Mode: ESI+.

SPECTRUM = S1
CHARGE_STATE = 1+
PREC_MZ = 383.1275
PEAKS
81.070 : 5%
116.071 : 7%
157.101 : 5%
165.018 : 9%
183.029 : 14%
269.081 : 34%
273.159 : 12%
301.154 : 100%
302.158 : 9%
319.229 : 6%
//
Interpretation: Small ions: 116.071 C5H10NO2+. Candidate ion formulas, none certain: C17H23N2O6S+ (score 0.24, explains 85%). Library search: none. Observed at 226 s.

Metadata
Organism: Rattus norvegicus
MS platform: maXis
Study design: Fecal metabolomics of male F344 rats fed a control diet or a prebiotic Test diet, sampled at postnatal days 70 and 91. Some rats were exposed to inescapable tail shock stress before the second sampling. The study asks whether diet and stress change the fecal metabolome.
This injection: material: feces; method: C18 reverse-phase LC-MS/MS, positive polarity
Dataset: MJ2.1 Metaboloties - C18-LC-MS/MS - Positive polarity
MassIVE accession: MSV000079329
